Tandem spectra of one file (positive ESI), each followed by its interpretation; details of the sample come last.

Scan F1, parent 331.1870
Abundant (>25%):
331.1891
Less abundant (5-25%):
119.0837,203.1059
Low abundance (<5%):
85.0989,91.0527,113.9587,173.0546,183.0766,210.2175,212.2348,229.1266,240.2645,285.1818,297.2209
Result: Tentative composition C20H27O4+. A better scan would help confirm this. Elutes at 6.1 min.

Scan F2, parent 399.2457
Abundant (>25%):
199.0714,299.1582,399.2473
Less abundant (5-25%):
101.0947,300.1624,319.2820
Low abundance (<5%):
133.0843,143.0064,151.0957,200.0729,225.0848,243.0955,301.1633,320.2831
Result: Tentative composition C18H40O7P+. Elutes at 6.2 min.
Peaks: 399.2473 = precursor; 319.2820 = C18H39O4+ loss of HPO3; 299.1582 = C12H28O6P+; 199.0714 = C6H16O5P+; 151.0957 = C6H15O4+; 101.0947 = C6H13O+
Candidates for C18H39O7P [M+H]+, with the chance of each: Tri(butoxyethyl)phosphate, CCCCOCCOP(=O)(OCCOCCCC)OCCOCCCC (0.36); tris[1-(2-methylpropoxy)ethyl] phosphate, CC(C)COC(C)OP(=O)(OC(C)OCC(C)C)OC(C)OCC(C)C (0.04); not listed (0.60)

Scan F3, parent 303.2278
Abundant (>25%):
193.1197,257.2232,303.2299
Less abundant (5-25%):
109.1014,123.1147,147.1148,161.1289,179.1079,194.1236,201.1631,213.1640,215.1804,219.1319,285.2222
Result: Tentative composition C18H32NaO2+. Another ion of the same compound would help confirm this. Elutes at 6.2 min.
Peaks: 303.2299 = precursor; 215.1804 = C16H23+ loss of C2H9NaO2; 193.1197 = C10H18NaO2+; 109.1014 = C8H13+

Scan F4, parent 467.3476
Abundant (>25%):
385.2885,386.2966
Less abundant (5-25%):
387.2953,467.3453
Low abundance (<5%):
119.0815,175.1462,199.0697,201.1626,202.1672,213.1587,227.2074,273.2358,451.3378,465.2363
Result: Tentative composition C31H47O3+. A better scan would help confirm this. Elutes at 6.2 min.
Peaks: 385.2885 = C29H37+ loss of C2H10O3
Candidates for C31H50O5 [M+H-2H2O]+, with the chance of each: Tormentic acid methyl ester, COC(=O)C12CCC(C)C(C)(O)C1C1=CCC3C4(C)CC(O)C(O)C(C)(C)C4CCC3(C)C1(C)CC2 (0.11); not listed (0.89)

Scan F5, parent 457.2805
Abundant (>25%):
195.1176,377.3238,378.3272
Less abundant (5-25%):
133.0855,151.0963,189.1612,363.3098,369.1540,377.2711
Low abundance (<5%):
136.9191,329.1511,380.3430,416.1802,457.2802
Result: [M+H]+ of C21H44O8S; a weak lead is CCCCCCCCCCCCCOCCOCCOCCOCCOS(=O)(=O)O or something close to it. Elutes at 6.2 min.
Peaks: 457.2802 = precursor; 377.3238 = C21H45O5+ loss of SO3; 377.2711 = C20H41O4S+ loss of CH4O4; 363.3098 = C20H43O5+ loss of CH2O3S; 195.1176 = C15H15+; 151.0963 = C6H15O4+; 133.0855 = C6H13O3+
Candidates for C21H44O8S [M+H]+, with the chance of each: CCCCCCCCCCCCCOCCOCCOCCOCCOS(=O)(=O)O (0.58); not listed (0.42)

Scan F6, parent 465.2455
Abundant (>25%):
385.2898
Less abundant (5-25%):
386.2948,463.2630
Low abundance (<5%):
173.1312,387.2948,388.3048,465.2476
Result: [M+Na]+ of C20H42O8S; a weak lead is CCCCCCCCCCCCOCCOCCOCCOCCOS(=O)(=O)O or something close to it. Elutes at 6.2 min.
Peaks: 465.2476 = precursor; 385.2898 = C20H42NaO5+ loss of SO3
Candidates for C20H42O8S [M+Na]+, with the chance of each: CCCCCCCCCCCCOCCOCCOCCOCCOS(=O)(=O)O (0.62); not listed (0.38)

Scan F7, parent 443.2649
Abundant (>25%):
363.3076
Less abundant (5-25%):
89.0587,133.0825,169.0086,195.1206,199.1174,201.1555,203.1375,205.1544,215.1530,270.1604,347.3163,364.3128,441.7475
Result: [M+H]+ of C20H42O8S; a weak lead is CCCCCCCCCCCCOCCOCCOCCOCCOS(=O)(=O)O or something close to it. Likely class: Organic sulfuric acids and derivatives. A better scan would help confirm this. Elutes at 6.2 min.
Peaks: 363.3076 = C20H43O5+ loss of SO3; 347.3163 = C20H43O4+ loss of O4S; 89.0587 = C4H9O2+
Candidates for C20H42O8S [M+H]+, with the chance of each: CCCCCCCCCCCCOCCOCCOCCOCCOS(=O)(=O)O (0.69); not listed (0.31)

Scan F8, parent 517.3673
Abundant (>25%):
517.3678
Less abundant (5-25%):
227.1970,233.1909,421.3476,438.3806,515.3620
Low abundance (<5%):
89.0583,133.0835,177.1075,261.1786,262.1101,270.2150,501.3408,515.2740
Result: By mass alone: 89.0583 C4H9O2+. Elutes at 6.2 min.

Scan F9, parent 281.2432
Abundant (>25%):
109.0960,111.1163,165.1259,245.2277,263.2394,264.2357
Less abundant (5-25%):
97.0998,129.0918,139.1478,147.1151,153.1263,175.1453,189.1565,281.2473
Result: By mass alone: 97.0998 C7H13+. Elutes at 6.2 min.

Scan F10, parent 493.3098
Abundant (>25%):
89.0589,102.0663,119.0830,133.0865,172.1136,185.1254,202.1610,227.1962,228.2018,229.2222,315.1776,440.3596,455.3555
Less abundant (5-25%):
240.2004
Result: By mass alone: 89.0589 C4H9O2+. Elutes at 6.2 min.

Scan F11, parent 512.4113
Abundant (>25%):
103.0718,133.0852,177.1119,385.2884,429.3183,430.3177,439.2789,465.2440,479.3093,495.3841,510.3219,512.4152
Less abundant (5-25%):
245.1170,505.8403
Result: Mass differences fit NH3 to 495.3841. Formula candidates: C28H54N3O5+ 0.08. Elutes at 6.2 min.

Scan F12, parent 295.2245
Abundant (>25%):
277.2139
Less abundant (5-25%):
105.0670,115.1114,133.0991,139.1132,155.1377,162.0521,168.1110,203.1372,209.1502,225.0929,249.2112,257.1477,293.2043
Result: Ion formula C18H31O3+; adduct and structure open. A better scan would help confirm this. Elutes at 6.2 min.
Peaks: 277.2139 = C18H29O2+ loss of H2O; 139.1132 = C9H15O+; 115.1114 = C7H15O+

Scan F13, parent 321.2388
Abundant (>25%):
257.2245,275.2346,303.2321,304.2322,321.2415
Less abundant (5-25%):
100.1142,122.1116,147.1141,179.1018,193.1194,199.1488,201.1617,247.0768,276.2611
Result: C20H33O3+; most likely C20H32O3 as [M+H]+. No structure assigned. A better scan would help confirm this. Elutes at 6.3 min.
Peaks: 321.2415 = precursor; 303.2321 = C20H31O2+ loss of H2O; 275.2346 = C19H31O+ loss of CH2O2; 257.2245 = C19H29+ loss of CH2O2 + H2O; 201.1617 = C15H21+

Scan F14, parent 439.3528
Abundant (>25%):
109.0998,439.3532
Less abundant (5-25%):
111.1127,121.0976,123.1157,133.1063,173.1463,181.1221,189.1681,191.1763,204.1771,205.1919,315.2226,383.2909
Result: Tentative composition C30H47O2+. A better scan would help confirm this. Elutes at 6.3 min.

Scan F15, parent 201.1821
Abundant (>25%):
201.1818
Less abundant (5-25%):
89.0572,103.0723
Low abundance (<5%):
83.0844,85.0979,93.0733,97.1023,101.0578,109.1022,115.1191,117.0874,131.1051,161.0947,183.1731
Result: Mass differences fit H2O to 183.1731. By mass alone: 83.0844 C6H11+. Elutes at 6.3 min.

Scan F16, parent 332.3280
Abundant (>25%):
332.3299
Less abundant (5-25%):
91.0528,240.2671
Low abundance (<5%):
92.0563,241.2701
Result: Ion formula C23H42N+; adduct and structure open. Likely class: Benzene and substituted derivatives. A better scan would help confirm this. Elutes at 6.3 min.
Peaks: 332.3299 = precursor; 240.2671 = C16H34N+ loss of C7H8; 91.0528 = C7H7+

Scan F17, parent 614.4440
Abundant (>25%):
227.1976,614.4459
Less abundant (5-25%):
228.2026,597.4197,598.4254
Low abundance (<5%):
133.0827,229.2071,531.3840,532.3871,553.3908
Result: [M+NH4]+ of C30H60O11; a weak lead is CCCCCCCCCCCC(=O)OCCOCCOCCOCCOCCOCCOCCOCCOCCO or something close to it. Elutes at 6.3 min.
Peaks: 614.4459 = precursor; 597.4197 = C30H61O11+ loss of NH3; 227.1976 = C14H27O2+
Candidates for C30H60O11 [M+NH4]+, with the chance of each: CCCCCCCCCCCC(=O)OCCOCCOCCOCCOCCOCCOCCOCCOCCO (0.69); not listed (0.31)

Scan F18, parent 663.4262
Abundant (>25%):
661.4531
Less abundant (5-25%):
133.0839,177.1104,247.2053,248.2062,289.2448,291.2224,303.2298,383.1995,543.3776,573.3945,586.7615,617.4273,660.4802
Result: Ion formula C32H64NaO12+; adduct and structure open. Another ion of the same compound would help confirm this. Elutes at 6.3 min.

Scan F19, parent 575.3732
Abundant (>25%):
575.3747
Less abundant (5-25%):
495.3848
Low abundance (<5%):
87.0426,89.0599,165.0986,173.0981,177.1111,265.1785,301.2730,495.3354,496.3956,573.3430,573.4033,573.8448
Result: [M+Na]+ of C28H56O10; a weak lead is CCCCCCCCCCCC(=O)OCCOCCOCCOCCOCCOCCOCCOCCO or something close to it. Likely class: Fatty Acyls. Another ion of the same compound would help confirm this. Elutes at 6.4 min.
Peaks: 575.3747 = precursor; 495.3848 = C26H55O8+ loss of C2HNaO2; 301.2730 = C18H37O3+; 177.1111 = C8H17O4+; 89.0599 = C4H9O2+; 87.0426 = C4H7O2+

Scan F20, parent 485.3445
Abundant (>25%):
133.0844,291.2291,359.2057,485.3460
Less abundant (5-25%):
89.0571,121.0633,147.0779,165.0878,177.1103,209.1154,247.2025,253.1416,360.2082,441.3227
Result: C27H49O7+; most likely C27H48O7 as [M+H]+. No structure assigned. Likely class: Benzene and substituted derivatives. A better scan would help confirm this. Elutes at 6.5 min.
Peaks: 485.3460 = precursor; 441.3227 = C25H45O6+ loss of C2H4O; 359.2057 = C18H31O7+; 291.2291 = C19H31O2+; 253.1416 = C14H21O4+; 247.2025 = C17H27O+; 209.1154 = C12H17O3+; 121.0633 = C8H9O+
Candidates for C27H48O7 [M+H]+, with the chance of each: CCCCCCC(C)(C)c1ccc(OCCOCCOCCOCCOCCOCCO)cc1 (0.21); CCCCCCCCCc1ccc(OCCOCCOCCOCCOCCOCCO)cc1 (0.04); not listed (0.75)

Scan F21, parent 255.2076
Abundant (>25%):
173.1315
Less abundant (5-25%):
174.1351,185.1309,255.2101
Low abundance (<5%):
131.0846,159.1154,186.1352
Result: Tentative composition C19H27+. Elutes at 6.5 min.
Peaks: 255.2101 = precursor; 185.1309 = C14H17+ loss of C5H10; 173.1315 = C13H17+ loss of C6H10; 131.0846 = C10H11+

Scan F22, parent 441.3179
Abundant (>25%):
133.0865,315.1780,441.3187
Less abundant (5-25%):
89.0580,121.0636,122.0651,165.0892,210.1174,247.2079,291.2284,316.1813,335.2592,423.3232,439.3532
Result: C25H45O6+; most likely C25H44O6 as [M+H]+. No structure assigned. Likely class: Benzene and substituted derivatives. Elutes at 6.5 min.
Peaks: 441.3187 = precursor; 335.2592 = C21H35O3+; 315.1780 = C16H27O6+; 291.2284 = C19H31O2+; 247.2079 = C17H27O+; 165.0892 = C10H13O2+; 121.0636 = C8H9O+
Candidates for C25H44O6 [M+H]+, with the chance of each: CCCCCCC(C)(C)c1ccc(OCCOCCOCCOCCOCCO)cc1 (0.34); CCCCCCCCCc1ccc(OCCOCCOCCOCCOCCO)cc1 (0.18); not listed (0.48)

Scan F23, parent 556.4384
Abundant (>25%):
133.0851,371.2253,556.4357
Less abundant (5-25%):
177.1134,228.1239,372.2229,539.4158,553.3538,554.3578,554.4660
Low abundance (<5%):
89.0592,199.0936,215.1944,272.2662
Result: Tentative composition C28H62NO9+. Elutes at 6.6 min.
Peaks: 556.4357 = precursor; 539.4158 = C28H59O9+ loss of NH3; 372.2229 = C15H34NO9+; 371.2253 = C16H35O9+; 228.1239 = C11H18NO4+; 177.1134 = C8H17O4+; 133.0851 = C6H13O3+; 89.0592 = C4H9O2+

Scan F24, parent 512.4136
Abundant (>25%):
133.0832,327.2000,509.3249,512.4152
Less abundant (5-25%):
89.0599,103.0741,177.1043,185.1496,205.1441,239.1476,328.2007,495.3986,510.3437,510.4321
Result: Tentative composition C26H58NO8+. Elutes at 6.6 min.

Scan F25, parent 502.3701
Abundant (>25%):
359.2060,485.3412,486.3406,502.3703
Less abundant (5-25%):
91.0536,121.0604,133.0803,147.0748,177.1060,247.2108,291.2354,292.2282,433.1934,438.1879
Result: Tentative composition C27H52NO7+. A better scan would help confirm this. Elutes at 6.6 min.
Peaks: 502.3703 = precursor; 486.3406 = C26H48NO7+ loss of CH4; 485.3412 = C27H49O7+ loss of NH3; 359.2060 = C18H31O7+; 91.0536 = C7H7+

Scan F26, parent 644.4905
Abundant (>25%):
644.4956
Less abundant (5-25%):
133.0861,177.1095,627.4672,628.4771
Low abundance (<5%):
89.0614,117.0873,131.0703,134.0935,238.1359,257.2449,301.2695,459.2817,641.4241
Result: C32H70NO11+; most likely C32H66O11 as [M+NH4]+. No structure assigned. Elutes at 6.6 min.
Peaks: 644.4956 = precursor; 627.4672 = C32H67O11+ loss of NH3; 459.2817 = C20H43O11+; 257.2449 = C16H33O2+; 133.0861 = C6H13O3+; 131.0703 = C6H11O3+; 89.0614 = C4H9O2+
Candidates for C32H66O11 [M+NH4]+, with the chance of each: CCCCCCCCCCCCOCCOCCOCCOCCOCCOCCOCCOCCOCCOCCO (0.48); not listed (0.52)

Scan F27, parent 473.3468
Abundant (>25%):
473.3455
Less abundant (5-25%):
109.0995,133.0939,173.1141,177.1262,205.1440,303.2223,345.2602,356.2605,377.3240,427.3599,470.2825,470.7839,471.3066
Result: Tentative composition C24H50NaO7+. Another ion of the same compound would help confirm this. Elutes at 6.6 min.

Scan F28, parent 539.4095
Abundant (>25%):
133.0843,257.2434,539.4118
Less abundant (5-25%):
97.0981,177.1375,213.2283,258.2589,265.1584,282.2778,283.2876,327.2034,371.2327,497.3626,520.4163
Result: Tentative composition C28H59O9+. A better scan would help confirm this. Elutes at 6.7 min.

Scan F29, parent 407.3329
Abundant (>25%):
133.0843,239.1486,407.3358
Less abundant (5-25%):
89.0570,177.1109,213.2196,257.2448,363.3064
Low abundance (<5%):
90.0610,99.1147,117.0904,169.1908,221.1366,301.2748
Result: [M+H]+ of C22H46O6; a weak lead is Laureth-5, CCCCCCCCCCCCOCCOCCOCCOCCOCCO or something close to it. Likely class: Organooxygen compounds. Elutes at 6.7 min.
Peaks: 407.3358 = precursor; 363.3064 = C20H43O5+ loss of C2H4O; 301.2748 = C18H37O3+; 257.2448 = C16H33O2+; 239.1486 = C10H23O6+; 213.2196 = C14H29O+; 117.0904 = C6H13O2+
Candidates for C22H46O6 [M+H]+, with the chance of each: Laureth-5, CCCCCCCCCCCCOCCOCCOCCOCCOCCO (0.66); CCCCCCCCCC(C)COCCOCCOCCOCCOCCO (0.04); CCCCCCCC(C)CCCOCCOCCOCCOCCOCCO (0.03); CCCCCCCCC(C)CCOCCOCCOCCOCCOCCO (0.03); CCCCCCC(C)CCCCOCCOCCOCCOCCOCCO (0.03); not listed (0.21)

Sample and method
Organism: Homo sapiens
Mass spectrometer: maXis
Preparation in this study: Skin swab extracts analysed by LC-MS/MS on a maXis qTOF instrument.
Material: skin swab extract
Project: skin swabs
MassIVE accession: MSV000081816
